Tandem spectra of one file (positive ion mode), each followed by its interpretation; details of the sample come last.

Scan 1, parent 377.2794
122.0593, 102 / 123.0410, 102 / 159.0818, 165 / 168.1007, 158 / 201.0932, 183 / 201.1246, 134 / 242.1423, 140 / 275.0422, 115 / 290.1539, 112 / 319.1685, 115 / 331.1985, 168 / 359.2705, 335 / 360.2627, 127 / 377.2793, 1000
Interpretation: Best ion formula, uncertain: C22H37N2O3+. Retention 4.2 min.

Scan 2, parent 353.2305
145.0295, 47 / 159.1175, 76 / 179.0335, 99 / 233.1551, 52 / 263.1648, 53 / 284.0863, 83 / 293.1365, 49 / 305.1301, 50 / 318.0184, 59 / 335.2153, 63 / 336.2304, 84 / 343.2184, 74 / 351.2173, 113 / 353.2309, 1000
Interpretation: Best ion formula, uncertain: C20H33O5+. This scan alone may not settle the call. Retention 4.6 min.

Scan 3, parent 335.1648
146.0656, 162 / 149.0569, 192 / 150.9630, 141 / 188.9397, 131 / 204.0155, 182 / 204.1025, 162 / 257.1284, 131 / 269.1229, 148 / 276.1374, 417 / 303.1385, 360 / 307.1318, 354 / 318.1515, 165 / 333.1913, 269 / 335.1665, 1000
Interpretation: Mass differences fit C2H4 to 307.1318, CH4O to 303.1385. Formula: undetermined. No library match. Retention 2.4 min.

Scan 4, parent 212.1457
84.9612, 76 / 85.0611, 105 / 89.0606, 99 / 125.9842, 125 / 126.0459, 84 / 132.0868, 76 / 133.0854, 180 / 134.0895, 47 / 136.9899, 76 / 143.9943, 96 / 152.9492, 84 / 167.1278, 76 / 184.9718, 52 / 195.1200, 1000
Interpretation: Tentative formulas, best first: C12H22NS+ (21% of fragment height). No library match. Retention 1.3 min.

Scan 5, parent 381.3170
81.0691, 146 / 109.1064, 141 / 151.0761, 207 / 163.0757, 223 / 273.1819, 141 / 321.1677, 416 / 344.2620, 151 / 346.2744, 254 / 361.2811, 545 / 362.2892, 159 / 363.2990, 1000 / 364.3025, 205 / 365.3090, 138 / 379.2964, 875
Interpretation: Fragments with one fitting formula: 81.0691 C6H9+. Formula: undetermined. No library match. Retention 4.7 min.

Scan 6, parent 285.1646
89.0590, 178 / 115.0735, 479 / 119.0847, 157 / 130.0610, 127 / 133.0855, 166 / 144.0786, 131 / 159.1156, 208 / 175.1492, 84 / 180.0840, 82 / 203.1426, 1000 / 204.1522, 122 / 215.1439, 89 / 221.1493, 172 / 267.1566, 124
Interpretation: Fragments with one fitting formula: 159.1156 C12H15+, 119.0847 C9H11+, 89.0590 C4H9O2+. Possible markers: 89.0590 (polyethylene glycol unit). Formula: undetermined. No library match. Retention 3.0 min.

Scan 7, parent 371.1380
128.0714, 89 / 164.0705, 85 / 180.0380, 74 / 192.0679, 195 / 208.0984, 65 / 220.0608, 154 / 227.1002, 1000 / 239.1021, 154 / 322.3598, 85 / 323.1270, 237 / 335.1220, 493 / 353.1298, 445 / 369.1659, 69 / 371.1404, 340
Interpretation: Formula: undetermined. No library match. Retention 1.4 min.

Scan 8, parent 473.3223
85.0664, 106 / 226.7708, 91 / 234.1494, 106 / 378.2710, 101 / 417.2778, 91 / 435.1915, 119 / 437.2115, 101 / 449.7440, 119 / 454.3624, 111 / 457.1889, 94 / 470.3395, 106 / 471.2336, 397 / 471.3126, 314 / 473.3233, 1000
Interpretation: Best ion formula, uncertain: C27H46NaO5+. Another ion of the same compound would help confirm this. Retention 4.6 min.

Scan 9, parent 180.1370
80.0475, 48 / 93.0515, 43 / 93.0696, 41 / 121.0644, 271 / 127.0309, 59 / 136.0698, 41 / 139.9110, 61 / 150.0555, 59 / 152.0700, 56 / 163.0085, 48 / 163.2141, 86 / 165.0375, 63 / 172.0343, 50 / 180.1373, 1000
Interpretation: Best ion formula, uncertain: C11H18NO+. This scan alone may not settle the call. Retention 0.6 min.

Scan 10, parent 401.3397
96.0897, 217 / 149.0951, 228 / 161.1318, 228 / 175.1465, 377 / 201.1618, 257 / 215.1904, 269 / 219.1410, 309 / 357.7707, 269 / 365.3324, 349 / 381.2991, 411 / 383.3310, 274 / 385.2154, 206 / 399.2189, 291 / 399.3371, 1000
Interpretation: Best ion formula, uncertain: C27H45O2+. Retention 4.8 min.

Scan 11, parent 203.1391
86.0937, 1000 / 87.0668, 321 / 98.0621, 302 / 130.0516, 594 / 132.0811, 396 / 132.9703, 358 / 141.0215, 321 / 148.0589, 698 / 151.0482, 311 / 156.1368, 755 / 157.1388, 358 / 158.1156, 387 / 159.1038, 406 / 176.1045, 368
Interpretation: Best ion formula, uncertain: C9H19N2O3+. Much of the strong signal is not assigned to this ion. Retention 0.6 min.

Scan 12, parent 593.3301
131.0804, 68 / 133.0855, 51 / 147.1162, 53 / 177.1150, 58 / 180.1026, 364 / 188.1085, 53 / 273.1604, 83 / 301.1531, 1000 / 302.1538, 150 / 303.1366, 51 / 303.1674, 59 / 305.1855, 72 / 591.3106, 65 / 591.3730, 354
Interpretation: Best ion formula, uncertain: C33H45N4O6+. This scan alone may not settle the call. Retention 6.1 min.
Structure candidates for C33H44N4O6 [M+H]+, most likely first: Urobilinogen, CCC1=C(C)C(Cc2[nH]c(Cc3[nH]c(CC4NC(=O)C(C)=C4CC)c(C)c3CCC(=O)O)c(CCC(=O)O)c2C)NC1=O (30%); CCC1=C(C)C(Cc2[nH]c(Cc3[nH]c(C=C4NC(O)C(C)C4CC)c(C)c3CCC(=O)O)c(CCC(=O)O)c2C)=NC1=O (7%); CCC1=C(C)C(Cc2[nH]c(Cc3[nH]c(C=C4NC(=O)C(C)C4CC)c(C)c3CCC(O)O)c(CCC(=O)O)c2C)=NC1=O (4%); CCC1=C(C)C(Cc2[nH]c(Cc3[nH]c(CC4NC(=O)C(C)C4CC)c(C)c3CCC(=O)O)c(CCC(=O)O)c2C)=NC1=O (3%); C=CC1=C(C)C(Cc2[nH]c(Cc3[nH]c(C=C4NC(O)C(C)C4CC)c(C)c3CCC(=O)O)c(CCC(=O)O)c2C)NC1=O (3%); other (53%)

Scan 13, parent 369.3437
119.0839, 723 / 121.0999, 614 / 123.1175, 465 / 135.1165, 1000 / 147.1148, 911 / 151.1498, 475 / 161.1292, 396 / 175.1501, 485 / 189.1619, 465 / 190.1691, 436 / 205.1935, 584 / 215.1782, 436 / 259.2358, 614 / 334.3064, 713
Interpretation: Mass differences fit H2O + NH3 to 334.3064. Fragments with one fitting formula: 135.1165 C10H15+, 121.0999 C9H13+. Formula: undetermined. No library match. Retention 7.0 min.

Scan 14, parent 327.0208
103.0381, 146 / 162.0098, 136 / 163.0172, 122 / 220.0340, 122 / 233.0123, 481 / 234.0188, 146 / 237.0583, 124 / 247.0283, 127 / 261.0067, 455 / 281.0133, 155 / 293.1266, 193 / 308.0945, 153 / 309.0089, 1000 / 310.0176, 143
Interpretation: Mass differences fit H2O to 309.0089, CH2O2 to 281.0133. Tentatively Pyrithiobac, COc1cc(OC)nc(Sc2cccc(Cl)c2C(=O)O)n1 (C13H11ClN2O4S, [M+H]+). Retention 2.2 min.
Structure candidates for C13H11ClN2O4S [M+H]+, most likely first: Pyrithiobac, COc1cc(OC)nc(Sc2cccc(Cl)c2C(=O)O)n1 (58%); other (42%)

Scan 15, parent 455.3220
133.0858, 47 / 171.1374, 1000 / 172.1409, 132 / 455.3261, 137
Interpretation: Tentative formulas, best first: C22H47O9+ (73% of fragment height). The first would be C22H46O9 as [M+H]+. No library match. Retention 5.0 min.

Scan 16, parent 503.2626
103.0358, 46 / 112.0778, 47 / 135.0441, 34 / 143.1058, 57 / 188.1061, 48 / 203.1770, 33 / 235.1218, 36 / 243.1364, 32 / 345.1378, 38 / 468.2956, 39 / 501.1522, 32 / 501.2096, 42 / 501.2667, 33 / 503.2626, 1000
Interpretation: Best ion formula, uncertain: C26H40NaO8+. This scan alone may not settle the call. Retention 3.9 min.

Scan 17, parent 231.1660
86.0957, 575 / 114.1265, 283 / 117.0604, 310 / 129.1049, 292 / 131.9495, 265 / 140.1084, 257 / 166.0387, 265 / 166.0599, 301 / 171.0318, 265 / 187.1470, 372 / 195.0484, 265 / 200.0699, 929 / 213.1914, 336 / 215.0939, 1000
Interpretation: Formula: undetermined. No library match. Retention 1.8 min.

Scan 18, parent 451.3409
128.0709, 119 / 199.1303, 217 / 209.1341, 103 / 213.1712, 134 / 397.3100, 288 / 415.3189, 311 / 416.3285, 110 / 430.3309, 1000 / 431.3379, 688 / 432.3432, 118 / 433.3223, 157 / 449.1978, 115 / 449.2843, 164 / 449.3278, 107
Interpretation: Mass differences fit 2 H2O to 415.3189. Best ion formula, uncertain: C27H47O5+. Much of the strong signal is not assigned to this ion. Retention 4.1 min.

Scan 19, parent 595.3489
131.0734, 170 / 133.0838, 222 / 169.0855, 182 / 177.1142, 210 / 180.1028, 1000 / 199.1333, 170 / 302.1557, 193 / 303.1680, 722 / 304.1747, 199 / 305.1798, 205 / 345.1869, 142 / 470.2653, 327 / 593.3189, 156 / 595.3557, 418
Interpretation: Best ion formula, uncertain: C33H47N4O6+. Likely class: Tetrapyrroles and derivatives. Retention 4.8 min.

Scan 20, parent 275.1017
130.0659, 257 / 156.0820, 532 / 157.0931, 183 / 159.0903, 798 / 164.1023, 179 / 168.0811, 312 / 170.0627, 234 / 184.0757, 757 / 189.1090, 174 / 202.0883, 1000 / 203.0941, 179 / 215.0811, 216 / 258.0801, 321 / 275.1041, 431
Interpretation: Fragments with one fitting formula: 159.0903 C10H11N2+. Possible markers: 159.0903 (tryptophan immonium). Formula: undetermined. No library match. Retention 2.5 min.

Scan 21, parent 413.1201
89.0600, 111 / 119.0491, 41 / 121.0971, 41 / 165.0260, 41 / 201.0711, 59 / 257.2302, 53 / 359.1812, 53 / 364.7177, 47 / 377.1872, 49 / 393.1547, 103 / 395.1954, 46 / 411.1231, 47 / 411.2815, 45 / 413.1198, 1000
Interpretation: Best ion formula, uncertain: C20H22NaO8+. Retention 3.4 min.

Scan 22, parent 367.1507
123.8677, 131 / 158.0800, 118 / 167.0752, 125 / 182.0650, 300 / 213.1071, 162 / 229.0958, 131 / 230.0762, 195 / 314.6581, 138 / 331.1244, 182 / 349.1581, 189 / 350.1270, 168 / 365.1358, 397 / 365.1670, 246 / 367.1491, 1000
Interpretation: Best ion formula, uncertain: C17H23N2O7+. This scan alone may not settle the call. Retention 2.0 min.

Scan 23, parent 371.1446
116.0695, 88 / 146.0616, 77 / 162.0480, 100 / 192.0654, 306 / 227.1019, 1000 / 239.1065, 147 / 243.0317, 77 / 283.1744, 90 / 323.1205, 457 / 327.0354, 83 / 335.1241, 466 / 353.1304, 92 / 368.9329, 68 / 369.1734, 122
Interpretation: Best ion formula, uncertain: C16H23N2O8+. This scan alone may not settle the call. Retention 0.9 min.

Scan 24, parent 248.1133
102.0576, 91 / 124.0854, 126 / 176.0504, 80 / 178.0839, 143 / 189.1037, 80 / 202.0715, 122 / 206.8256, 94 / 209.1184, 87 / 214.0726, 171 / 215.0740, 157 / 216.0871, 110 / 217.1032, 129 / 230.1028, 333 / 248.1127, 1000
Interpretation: Mass differences fit H2O to 230.1028, CH4O to 216.0871, C2H6O to 202.0715. Formula: undetermined. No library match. Retention 2.0 min.

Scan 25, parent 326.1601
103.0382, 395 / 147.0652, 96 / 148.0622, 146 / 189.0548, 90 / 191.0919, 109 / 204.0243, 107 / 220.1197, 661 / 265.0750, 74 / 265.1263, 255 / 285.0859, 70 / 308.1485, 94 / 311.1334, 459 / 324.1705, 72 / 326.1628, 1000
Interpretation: Mass differences fit H2O to 308.1485. Fragments with one fitting formula: 103.0382 C4H7O3+. Formula: undetermined. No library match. Retention 2.3 min.

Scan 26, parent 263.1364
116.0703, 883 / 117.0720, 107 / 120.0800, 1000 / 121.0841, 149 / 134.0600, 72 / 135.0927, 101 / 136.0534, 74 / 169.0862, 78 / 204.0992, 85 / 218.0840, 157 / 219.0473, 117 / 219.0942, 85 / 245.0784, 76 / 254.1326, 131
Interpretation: Fragments with one fitting formula: 169.0862 C9H13O3+, 120.0800 C8H10N+, 116.0703 C5H10NO2+. Possible markers: 120.0800 (phenylalanine immonium). Formula: undetermined. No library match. Retention 2.4 min.

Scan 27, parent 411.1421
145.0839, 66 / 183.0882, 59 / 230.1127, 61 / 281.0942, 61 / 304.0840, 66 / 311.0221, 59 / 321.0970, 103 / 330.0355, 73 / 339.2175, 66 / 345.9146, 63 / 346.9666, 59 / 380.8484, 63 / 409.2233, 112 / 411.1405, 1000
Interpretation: Best ion formula, uncertain: C21H24NaO7+. Retention 1.3 min.

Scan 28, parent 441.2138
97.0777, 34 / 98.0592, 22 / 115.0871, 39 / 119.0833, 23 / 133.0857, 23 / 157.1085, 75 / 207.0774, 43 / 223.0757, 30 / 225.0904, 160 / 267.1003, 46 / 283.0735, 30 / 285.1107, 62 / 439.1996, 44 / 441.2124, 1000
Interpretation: Ion C23H29N4O5+, likely [M+H]+ of C23H28N4O5; structure open. This scan alone may not settle the call. Retention 3.1 min.

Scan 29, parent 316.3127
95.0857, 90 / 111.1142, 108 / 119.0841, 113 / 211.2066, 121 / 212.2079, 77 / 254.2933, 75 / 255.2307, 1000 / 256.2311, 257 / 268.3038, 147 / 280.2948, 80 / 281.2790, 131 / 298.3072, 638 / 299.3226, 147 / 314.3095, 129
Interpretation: Fragments with one fitting formula: 95.0857 C7H11+. Formula: undetermined. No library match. Retention 7.0 min.

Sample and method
Sample origin: Homo sapiens
Instrument: maXis
Study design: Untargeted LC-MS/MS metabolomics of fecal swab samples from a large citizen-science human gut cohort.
Clinical group: healthy
Extract: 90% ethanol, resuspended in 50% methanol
Material: feces
Title: AmericanGut3K dataset
Keywords: Fecal
Repository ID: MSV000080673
